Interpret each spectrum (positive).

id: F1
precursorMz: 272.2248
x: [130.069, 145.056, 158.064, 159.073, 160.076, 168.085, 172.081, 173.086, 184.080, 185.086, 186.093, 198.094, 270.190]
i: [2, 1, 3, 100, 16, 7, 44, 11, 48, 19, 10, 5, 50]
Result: Best ion formula, uncertain: C15H30NO3+. A better scan would help confirm this. Elutes at 4.5 min.

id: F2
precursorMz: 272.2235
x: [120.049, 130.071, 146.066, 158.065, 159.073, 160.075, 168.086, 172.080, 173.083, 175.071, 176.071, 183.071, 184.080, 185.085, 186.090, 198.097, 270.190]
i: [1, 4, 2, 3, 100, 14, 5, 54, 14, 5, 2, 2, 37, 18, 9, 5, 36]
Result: Best ion formula, uncertain: C15H30NO3+. A better scan would help confirm this. Elutes at 4.5 min.

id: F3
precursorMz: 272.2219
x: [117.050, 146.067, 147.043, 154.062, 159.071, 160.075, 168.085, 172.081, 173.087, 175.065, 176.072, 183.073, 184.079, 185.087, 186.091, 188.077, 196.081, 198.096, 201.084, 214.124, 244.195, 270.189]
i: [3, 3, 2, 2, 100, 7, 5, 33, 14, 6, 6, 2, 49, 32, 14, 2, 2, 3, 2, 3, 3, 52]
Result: Best ion formula, uncertain: C15H30NO3+. A better scan would help confirm this. Much of the strong signal is not assigned to this ion. Elutes at 4.5 min.

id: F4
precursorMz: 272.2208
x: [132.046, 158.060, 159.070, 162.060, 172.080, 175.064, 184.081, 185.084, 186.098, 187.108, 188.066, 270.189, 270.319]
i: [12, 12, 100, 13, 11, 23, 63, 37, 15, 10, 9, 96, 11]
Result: Best ion formula, uncertain: C15H30NO3+. A better scan would help confirm this. Much of the strong signal is not assigned to this ion. Elutes at 7.1 min.

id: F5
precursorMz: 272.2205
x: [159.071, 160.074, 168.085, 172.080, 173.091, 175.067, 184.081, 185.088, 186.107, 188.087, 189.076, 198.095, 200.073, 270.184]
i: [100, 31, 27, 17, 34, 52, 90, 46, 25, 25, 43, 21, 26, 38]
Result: Best ion formula, uncertain: C15H30NO3+. A better scan would help confirm this. Much of the strong signal is not assigned to this ion. Elutes at 7.4 min.

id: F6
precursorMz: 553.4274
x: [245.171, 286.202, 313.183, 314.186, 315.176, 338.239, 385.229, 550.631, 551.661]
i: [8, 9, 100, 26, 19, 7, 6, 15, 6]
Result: Best ion formula, uncertain: C34H58NaO4+. A better scan would help confirm this. Much of the strong signal is not assigned to this ion. Elutes at 7.6 min.

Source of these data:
Species: Pseudomonas aeruginosa
MS platform: microTOF LC
Genotype: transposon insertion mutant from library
Strain: PA14
Extract: ethyl acetate/methanol
Study: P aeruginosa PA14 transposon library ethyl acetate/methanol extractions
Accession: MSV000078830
